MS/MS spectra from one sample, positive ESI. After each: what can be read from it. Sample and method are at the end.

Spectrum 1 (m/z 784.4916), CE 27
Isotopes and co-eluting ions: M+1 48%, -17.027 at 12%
91.0537 , 4 C7H7+
131.0847 , 4 C10H11+
184.0721 , 100 C5H15NO4P+
185.0754 , 5
359.2555 , 9 C23H35O3+
643.4678 , 11 C43H63O4+
784.4841 , 4 precursor
Assignment: Ion formula probably C45H71NO8P+. Likely class: Glycerophospholipids. Retention time: 535 s.

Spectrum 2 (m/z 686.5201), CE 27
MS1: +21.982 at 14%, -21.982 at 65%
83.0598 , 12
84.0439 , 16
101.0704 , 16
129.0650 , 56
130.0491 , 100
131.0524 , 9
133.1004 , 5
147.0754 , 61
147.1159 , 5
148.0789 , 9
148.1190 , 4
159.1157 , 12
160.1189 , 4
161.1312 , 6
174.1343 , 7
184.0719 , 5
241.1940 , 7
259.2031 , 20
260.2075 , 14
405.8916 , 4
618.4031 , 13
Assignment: Likely formula C41H68N2O6 ([M+H]+, ion C41H69N2O6+). Likely class: Carboxylic acids and derivatives. What was isolated is the M+1 isotope of that ion. Retention time: 538 s.

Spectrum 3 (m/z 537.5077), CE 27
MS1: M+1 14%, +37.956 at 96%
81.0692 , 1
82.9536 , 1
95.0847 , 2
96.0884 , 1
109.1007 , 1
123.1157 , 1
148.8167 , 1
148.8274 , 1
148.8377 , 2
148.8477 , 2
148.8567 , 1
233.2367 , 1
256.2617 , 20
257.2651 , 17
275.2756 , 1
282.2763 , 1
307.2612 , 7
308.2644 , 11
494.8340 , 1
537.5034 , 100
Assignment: Ion formula C34H66NO3+; adduct and structure open. What was isolated is the M+1 isotope of that ion. Retention time: 540 s.

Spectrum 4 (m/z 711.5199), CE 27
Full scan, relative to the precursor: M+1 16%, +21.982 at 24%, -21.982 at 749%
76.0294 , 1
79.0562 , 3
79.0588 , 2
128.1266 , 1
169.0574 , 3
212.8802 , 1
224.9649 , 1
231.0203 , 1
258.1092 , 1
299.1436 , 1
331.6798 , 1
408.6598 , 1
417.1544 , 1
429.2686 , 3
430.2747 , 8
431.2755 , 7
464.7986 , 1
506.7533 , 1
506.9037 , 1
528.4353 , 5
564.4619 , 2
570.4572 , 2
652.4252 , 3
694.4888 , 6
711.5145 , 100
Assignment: Ion formula probably C41H70N2NaO6+. What was isolated is the M+2 isotope of that ion. Retention time: 542 s.

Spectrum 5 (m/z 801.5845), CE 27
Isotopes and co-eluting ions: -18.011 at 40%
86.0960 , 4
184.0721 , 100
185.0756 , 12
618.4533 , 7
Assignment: Probably PC 36:3;O, C44H82NO9P, as [M+H]+. What was isolated is the M+1 isotope of that ion. Retention time: 559 s.

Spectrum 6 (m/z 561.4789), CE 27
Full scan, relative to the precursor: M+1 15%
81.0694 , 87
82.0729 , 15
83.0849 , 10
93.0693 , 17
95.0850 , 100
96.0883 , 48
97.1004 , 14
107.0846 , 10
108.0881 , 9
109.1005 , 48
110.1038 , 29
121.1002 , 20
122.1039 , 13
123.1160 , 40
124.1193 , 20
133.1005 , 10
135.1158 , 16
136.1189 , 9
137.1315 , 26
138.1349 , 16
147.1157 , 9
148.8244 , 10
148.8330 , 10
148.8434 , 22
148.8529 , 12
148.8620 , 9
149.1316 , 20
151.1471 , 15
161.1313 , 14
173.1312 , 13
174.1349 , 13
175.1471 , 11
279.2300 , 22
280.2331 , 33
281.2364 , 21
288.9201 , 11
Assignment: Small ions: 173.1312 C13H17+, 161.1313 C12H17+, 151.1471 C11H19+, 149.1316 C11H17+, 147.1157 C11H15+, 137.1315 C10H17+, 135.1158 C10H15+, 133.1005 C10H13+, 123.1160 C9H15+, 121.1002 C9H13+, 109.1005 C8H13+, 107.0846 C8H11+, 97.1004 C7H13+, 95.0850 C7H11+, 93.0693 C7H9+, 83.0849 C6H11+, 81.0694 C6H9+. Retention time: 568 s.

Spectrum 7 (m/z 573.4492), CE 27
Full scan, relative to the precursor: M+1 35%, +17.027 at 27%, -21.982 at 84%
81.0694 , 2 C6H9+
95.0850 , 3 C7H11+
109.1006 , 3 C8H13+
121.1004 , 2 C9H13+
123.1163 , 2 C9H15+
291.1918 , 2 C16H28NaO3+
293.2064 , 2 C16H30NaO3+
317.2064 , 40 C18H30NaO3+
319.2225 , 3 C18H32NaO3+
538.4502 , 2
573.4442 , 100 precursor
Assignment: Ion formula probably C34H62NaO5+. Retention time: 583 s.

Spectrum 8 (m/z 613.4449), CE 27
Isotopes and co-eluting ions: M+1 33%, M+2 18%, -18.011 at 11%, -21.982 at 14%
81.0693 , 1 C6H9+
95.0850 , 1 C7H11+
133.1000 , 1 C10H13+
135.1159 , 1 C10H15+
147.1156 , 1 C11H15+
149.1311 , 1 C11H17+
153.1257 , 1 C10H17O+
155.1060 , 2 C9H15O2+
156.1085 , 1
173.1159 , 1 C9H17O3+
179.1417 , 1 C12H19O+
185.1156 , 1 C10H17O3+
195.1363 , 1 C12H19O2+
211.1315 , 1 C12H19O3+
213.1466 , 1 C12H21O3+
214.1499 , 1
275.1982 , 1 C18H27O2+
277.2144 , 3 C18H29O2+
278.2176 , 2
284.2927 , 5
293.2093 , 1 C18H29O3+
295.2246 , 4 C18H31O3+
296.2287 , 3
301.1758 , 3 C17H26NaO3+
312.3239 , 3
313.1747 , 1 C18H26NaO3+
313.2707 , 1
319.2225 , 1 C18H32NaO3+
331.1856 , 1 C18H28NaO4+
357.2001 , 1
407.1498 , 1
407.1787 , 1
613.4391 , 100 precursor
Assignment: Ion formula C36H62NaO6+; adduct and structure open. Another ion of the same compound would help confirm this. Retention time: 586 s.

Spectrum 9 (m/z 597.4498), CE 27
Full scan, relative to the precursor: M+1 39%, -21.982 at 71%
315.1911 , 5 C18H28NaO3+
317.2065 , 100 C18H30NaO3+
319.2223 , 9 C18H32NaO3+
597.4449 , 77 precursor
Assignment: Ion formula probably C36H62NaO5+. Another ion of the same compound would help confirm this. Retention time: 586 s.

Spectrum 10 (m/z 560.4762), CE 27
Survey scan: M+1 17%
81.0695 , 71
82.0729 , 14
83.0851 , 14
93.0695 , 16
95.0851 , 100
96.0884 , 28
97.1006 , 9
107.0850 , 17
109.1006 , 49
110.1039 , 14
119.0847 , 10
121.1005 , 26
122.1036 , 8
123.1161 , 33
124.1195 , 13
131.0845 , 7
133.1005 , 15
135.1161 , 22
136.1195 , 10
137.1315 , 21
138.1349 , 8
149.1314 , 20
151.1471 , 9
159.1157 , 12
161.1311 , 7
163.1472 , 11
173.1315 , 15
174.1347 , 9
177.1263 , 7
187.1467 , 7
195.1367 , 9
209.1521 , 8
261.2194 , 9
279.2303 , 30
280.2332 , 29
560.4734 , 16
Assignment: Ion formula probably C36H63O4+. What was isolated is the M+1 isotope of that ion. Retention time: 588 s.

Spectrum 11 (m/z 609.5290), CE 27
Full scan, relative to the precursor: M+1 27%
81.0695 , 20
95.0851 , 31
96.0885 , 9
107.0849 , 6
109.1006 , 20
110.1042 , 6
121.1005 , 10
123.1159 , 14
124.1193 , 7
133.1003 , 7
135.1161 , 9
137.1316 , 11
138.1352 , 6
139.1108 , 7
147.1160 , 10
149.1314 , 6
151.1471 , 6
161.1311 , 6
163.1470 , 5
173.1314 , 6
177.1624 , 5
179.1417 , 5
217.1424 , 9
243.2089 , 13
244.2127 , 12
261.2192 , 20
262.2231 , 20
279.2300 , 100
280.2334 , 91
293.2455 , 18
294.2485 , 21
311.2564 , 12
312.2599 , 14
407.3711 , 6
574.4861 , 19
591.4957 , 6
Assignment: Likely formula C37H66O5 ([M+NH4]+, ion C37H70NO5+). What was isolated is the M+1 isotope of that ion. Retention time: 625 s.

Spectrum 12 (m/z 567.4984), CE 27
81.0695 , 23 C6H9+
88.0752 , 5
95.0851 , 33 C7H11+
97.1008 , 6 C7H13+
99.0799 , 12 C6H11O+
109.1007 , 20 C8H13+
121.1005 , 12 C9H13+
123.1161 , 18 C9H15+
133.1003 , 6 C10H13+
135.1159 , 10 C10H15+
137.1317 , 13 C10H17+
139.1110 , 9 C9H15O+
147.1160 , 11 C11H15+
149.0952 , 5 C10H13O+
149.1314 , 8 C11H17+
151.1473 , 6 C11H19+
159.1157 , 5 C12H15+
161.1315 , 7 C12H17+
163.1106 , 5 C11H15O+
163.1471 , 7 C12H19+
165.1264 , 7 C11H17O+
173.1313 , 9 C13H17+
179.1419 , 5 C12H19O+
187.1470 , 6 C14H19+
195.1367 , 5 C12H19O2+
243.2090 , 18 C18H27+
255.2300 , 66 C16H31O2+
256.2334 , 49
261.2194 , 31 C18H29O+
279.2299 , 100 C18H31O2+
284.2928 , 5
285.2957 , 6
293.2456 , 23 C19H33O2+
311.2558 , 5 C19H35O3+
338.3394 , 63
339.3428 , 89
Assignment: Ion formula probably C35H67O5+. The spectrum may be mixed. Retention time: 655 s.

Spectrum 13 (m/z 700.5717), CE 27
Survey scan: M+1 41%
184.0721 , 7
196.2047 , 7 C13H26N+
208.2045 , 100 C14H26N+
226.2150 , 9 C14H28NO+
236.2356 , 11 C16H30N+
502.4953 , 7 C34H64NO+
520.5049 , 13 C34H66NO2+
559.5048 , 11 C37H67O3+
Assignment: Probably HexCer 34:1;O2, C40H77NO8, as [M+H]+. Retention time: 655 s.

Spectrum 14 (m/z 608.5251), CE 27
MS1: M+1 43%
81.0695 , 20 C6H9+
83.0850 , 5 C6H11+
95.0850 , 26 C7H11+
99.0798 , 7 C6H11O+
109.1007 , 17 C8H13+
121.1005 , 11 C9H13+
123.1161 , 16 C9H15+
133.1003 , 7 C10H13+
135.1160 , 13 C10H15+
137.1317 , 13 C10H17+
147.1161 , 8 C11H15+
149.1315 , 15 C11H17+
151.1471 , 7 C11H19+
159.1159 , 8 C12H15+
161.1315 , 11 C12H17+
163.1474 , 8 C12H19+
165.1263 , 6 C11H17O+
173.1316 , 8 C13H17+
177.1262 , 7 C12H17O+
179.1417 , 6 C12H19O+
243.2095 , 19 C18H27+
261.2196 , 29 C18H29O+
277.2140 , 12 C18H29O2+
279.2300 , 76 C18H31O2+
291.2297 , 9 C19H31O2+
293.2455 , 31 C19H33O2+
309.2404 , 6 C19H33O3+
310.2436 , 6
311.2574 , 12 C19H35O3+
338.2751 , 7
439.1998 , 10
440.2036 , 21
495.2624 , 29
496.2662 , 100
552.3291 , 28
573.4789 , 6
Assignment: Ion formula C37H70NO5+; adduct and structure open. Another ion of the same compound would help confirm this. Retention time: 658 s.

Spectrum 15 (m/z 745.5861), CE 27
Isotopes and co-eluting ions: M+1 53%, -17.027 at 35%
184.0721 , 100 C5H15NO4P+
604.5288 , 13 C38H70NO4+
Assignment: Likely formula C41H81N2O7P ([M+H]+, ion C41H82N2O7P+). Retention time: 684 s.

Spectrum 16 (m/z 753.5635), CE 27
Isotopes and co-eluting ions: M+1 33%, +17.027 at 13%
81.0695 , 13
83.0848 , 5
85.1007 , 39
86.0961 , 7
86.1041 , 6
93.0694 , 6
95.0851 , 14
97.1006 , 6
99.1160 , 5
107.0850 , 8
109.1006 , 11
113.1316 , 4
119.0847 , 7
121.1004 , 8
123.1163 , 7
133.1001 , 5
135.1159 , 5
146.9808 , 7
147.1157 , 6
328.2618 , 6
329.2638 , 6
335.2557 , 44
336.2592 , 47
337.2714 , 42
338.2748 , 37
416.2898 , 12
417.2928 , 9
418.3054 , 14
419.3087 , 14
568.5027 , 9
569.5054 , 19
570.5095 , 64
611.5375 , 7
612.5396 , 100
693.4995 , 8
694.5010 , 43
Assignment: Ion formula probably C43H79NO7P+. What was isolated is the M+1 isotope of that ion. Retention time: 691 s.

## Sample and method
Source: Helicoverpa armigera
MS platform: Thermo Fusion Tribrid Orbitrap
Time: mid response (12-24 h)
Medium: artificial diet
Material: whole larvae
Treatment: artificial diet (control)
Method: positive mode
This injection: sample source: Mid
Data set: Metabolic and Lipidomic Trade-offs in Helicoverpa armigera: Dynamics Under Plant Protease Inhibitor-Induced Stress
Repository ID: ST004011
